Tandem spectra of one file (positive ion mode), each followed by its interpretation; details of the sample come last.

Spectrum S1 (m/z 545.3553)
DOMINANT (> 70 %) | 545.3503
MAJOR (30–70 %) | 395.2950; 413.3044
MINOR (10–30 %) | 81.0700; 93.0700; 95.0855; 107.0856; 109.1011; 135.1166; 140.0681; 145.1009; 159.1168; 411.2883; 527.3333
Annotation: Low-mass fragments fit 159.1168 C12H15+, 145.1009 C11H13+, 135.1166 C10H15+, 109.1011 C8H13+, 107.0856 C8H11+, 95.0855 C7H11+, 93.0700 C7H9+, 81.0700 C6H9+. Elutes at 4.2 min.

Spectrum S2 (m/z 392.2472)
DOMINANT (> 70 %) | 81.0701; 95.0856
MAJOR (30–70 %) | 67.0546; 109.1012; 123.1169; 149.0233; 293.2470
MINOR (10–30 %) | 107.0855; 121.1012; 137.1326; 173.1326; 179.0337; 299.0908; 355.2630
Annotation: C19H38NO5S+; most likely C19H34O5S as [M+NH4]+. No structure assigned. A better scan would help confirm this. Confidence 0.70. Elutes at 4.8 min.
Peak assignments: 67.0546 C5H7+ | 81.0701 C6H9+ | 95.0856 C7H11+ | 107.0855 C8H11+ | 109.1012 C8H13+ | 123.1169 C9H15+ | 137.1326 C10H17+ | 149.0233 C8H5O3+ | 173.1326 C13H17+ | 293.2470 C19H33O2+

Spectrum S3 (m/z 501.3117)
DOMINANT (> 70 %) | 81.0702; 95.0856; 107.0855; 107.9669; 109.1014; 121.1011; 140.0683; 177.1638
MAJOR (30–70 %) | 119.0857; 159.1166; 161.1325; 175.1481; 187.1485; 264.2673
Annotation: Low-mass fragments fit 161.1325 C12H17+, 159.1166 C12H15+, 119.0857 C9H11+, 109.1014 C8H13+, 107.0855 C8H11+, 95.0856 C7H11+, 81.0702 C6H9+. Elutes at 4.9 min.

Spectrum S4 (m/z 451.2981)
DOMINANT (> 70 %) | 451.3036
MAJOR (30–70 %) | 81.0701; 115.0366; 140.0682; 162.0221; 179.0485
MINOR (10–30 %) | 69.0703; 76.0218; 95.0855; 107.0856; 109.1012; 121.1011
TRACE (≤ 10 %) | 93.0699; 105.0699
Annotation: Low-mass fragments fit 109.1012 C8H13+, 107.0856 C8H11+, 105.0699 C8H9+, 95.0855 C7H11+, 93.0699 C7H9+, 81.0701 C6H9+, 69.0703 C5H9+. Elutes at 5.1 min.

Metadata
Organism: Mus musculus
MS platform: Q Exactive
Study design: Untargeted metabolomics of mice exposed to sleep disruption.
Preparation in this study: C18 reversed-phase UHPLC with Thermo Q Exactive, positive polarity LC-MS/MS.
This injection: treatment: sleep disruption (group not specified); strain: C57BL/6N; method: C18 reversed-phase UHPLC, positive mode, Q Exactive
Data set: ONR MouseStudy
